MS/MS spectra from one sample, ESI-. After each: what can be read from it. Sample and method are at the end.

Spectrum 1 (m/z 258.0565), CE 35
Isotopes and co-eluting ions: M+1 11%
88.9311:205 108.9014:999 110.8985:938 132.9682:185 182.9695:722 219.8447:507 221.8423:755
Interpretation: Likely inorganic or metal-containing ion. Eluted at 281 s.

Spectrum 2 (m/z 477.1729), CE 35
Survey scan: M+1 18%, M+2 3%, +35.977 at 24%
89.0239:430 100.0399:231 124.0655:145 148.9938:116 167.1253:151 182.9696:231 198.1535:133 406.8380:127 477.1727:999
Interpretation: Tentatively (NAG)(anNAM)-None, CC(=O)NC1C(OC2C3COC(O3)C(NC(C)=O)C2OC(C)C(=O)O)OC(CO)C(O)C1O (C19H30N2O12, [M-H]-). Eluted at 277 s.

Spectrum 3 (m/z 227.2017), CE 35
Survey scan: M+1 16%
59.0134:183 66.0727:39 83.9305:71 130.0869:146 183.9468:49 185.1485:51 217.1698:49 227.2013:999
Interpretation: Ion C14H27O2-, likely [M-H]- of C14H28O2; structure open. Eluted at 277 s.

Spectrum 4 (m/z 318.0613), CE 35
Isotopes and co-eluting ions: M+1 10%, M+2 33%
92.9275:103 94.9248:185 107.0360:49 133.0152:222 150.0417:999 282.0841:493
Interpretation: Likely Guanosine, Nc1nc2c(ncn2C2OC(CO)C(O)C2O)c(=O)[nH]1 (C10H13N5O5, [M+Cl]-). Likely class: Purine nucleosides. Eluted at 277 s.
Annotated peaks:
  m/z 107.0360 C4H3N4-
  m/z 150.0417 C5H4N5O- from *n1cnc2c(=O)[nH]c(N)nc21
  m/z 282.0841 C10H12N5O5-
Possible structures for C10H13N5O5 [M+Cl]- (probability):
  0.85 Guanosine, Nc1nc2c(ncn2C2OC(CO)C(O)C2O)c(=O)[nH]1
  0.15 something else

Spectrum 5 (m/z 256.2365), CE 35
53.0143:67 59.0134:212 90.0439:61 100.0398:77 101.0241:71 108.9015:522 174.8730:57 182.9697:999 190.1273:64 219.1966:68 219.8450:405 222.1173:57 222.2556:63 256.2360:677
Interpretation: Tentative composition C16H31O2-. The selected precursor is its M+1 isotope peak. The spectrum may be mixed. Eluted at 281 s.

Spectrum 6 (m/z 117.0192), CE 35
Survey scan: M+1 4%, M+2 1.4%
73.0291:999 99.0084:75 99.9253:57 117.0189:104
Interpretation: Likely Succinic acid, O=C(O)CCC(=O)O (C4H6O4, [M-H]-). Eluted at 280 s.
Annotated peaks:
  m/z 73.0291 C3H5O2-
  m/z 99.0084 C4H3O3-
  m/z 117.0189 precursor
Possible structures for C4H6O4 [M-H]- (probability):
  0.72 Succinic acid, O=C(O)CCC(=O)O
  0.28 something else

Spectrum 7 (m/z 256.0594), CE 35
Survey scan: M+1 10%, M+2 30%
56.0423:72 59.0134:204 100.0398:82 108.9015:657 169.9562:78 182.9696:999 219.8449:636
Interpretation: Likely inorganic or metal-containing ion. Eluted at 282 s.

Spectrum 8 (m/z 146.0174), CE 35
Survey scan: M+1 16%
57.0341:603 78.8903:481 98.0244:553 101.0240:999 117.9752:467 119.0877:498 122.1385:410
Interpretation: Tentative composition C5H5O5-. The selected precursor is its M+1 isotope peak. Eluted at 278 s.

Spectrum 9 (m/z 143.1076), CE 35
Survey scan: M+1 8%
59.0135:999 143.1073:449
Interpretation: Ion C8H15O2-, likely [M-H]- of C8H16O2; structure open. Eluted at 280 s.
Annotated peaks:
  m/z 59.0135 C2H3O2-
  m/z 143.1073 precursor
Possible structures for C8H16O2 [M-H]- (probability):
  0.25 Hexyl acetate, CCCCCCOC(C)=O
  0.75 something else

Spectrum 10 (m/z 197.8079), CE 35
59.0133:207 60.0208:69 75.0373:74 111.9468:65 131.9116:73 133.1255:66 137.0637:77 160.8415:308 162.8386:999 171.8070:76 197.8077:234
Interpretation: Likely inorganic or metal-containing ion. Eluted at 277 s.

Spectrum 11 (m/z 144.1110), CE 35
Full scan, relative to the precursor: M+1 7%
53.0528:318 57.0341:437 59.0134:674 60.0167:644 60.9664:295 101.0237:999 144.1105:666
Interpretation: The ion is C8H15O2-. The selected precursor is its M+1 isotope peak. Eluted at 277 s.

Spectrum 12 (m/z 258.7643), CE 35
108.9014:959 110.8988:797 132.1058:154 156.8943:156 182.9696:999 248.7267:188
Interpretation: Likely inorganic or metal-containing ion. A better scan would help confirm this. The spectrum may be mixed. Eluted at 279 s.

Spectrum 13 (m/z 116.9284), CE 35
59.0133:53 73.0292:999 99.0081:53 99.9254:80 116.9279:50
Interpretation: Formula: undetermined. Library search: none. The spectrum may be mixed. Eluted at 277 s.

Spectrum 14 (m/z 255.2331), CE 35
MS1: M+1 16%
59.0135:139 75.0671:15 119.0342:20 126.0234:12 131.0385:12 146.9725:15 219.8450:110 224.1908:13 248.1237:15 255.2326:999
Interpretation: Ion C16H31O2-, likely [M-H]- of C16H32O2; structure open. Eluted at 280 s.

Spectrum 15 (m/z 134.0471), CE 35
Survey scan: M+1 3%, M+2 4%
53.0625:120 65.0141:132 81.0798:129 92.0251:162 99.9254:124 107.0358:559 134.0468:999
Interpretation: Likely Adenine, Nc1nc[nH]c2ncnc1-2 (C5H5N5, [M-H]-). Eluted at 279 s.
Annotated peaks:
  m/z 65.0141 C3HN2-
  m/z 92.0251 C4H2N3-
  m/z 107.0358 C4H3N4-
  m/z 134.0468 precursor
Possible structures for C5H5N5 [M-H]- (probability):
  0.73 Adenine, Nc1nc[nH]c2ncnc1-2
  0.27 something else

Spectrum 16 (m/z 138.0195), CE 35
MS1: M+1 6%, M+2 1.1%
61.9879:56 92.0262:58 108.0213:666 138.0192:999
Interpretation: Ion C6H4NO3-, likely [M-H]- of C6H5NO3; structure open. Eluted at 280 s.

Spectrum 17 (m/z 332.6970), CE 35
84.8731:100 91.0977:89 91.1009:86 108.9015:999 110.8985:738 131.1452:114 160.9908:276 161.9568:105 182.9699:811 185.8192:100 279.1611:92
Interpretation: Likely inorganic or metal-containing ion. A better scan would help confirm this. The spectrum may be mixed. Eluted at 279 s.

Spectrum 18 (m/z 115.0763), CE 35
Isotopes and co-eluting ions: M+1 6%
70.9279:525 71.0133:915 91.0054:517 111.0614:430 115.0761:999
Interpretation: The ion is C6H11O2-. A better scan would help confirm this. Eluted at 277 s.

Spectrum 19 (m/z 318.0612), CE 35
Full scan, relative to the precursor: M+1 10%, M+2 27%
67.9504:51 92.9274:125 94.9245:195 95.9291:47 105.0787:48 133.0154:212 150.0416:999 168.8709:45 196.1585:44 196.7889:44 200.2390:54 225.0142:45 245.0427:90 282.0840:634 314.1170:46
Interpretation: Likely Guanosine, Nc1nc2c(ncn2C2OC(CO)C(O)C2O)c(=O)[nH]1 (C10H13N5O5, [M+Cl]-). Likely class: Purine nucleosides. Eluted at 282 s.
Annotated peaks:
  m/z 150.0416 C5H4N5O- from *n1cnc2c(=O)[nH]c(N)nc21
  m/z 282.0840 C10H12N5O5-
Possible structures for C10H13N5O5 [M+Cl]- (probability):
  0.84 Guanosine, Nc1nc2c(ncn2C2OC(CO)C(O)C2O)c(=O)[nH]1
  0.16 something else

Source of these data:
Species: Vibrio cholerae
MS platform: Thermo Fusion Orbitrap
Strain: N16961 background
Material: bacterial cells
Method: hilic neg
Run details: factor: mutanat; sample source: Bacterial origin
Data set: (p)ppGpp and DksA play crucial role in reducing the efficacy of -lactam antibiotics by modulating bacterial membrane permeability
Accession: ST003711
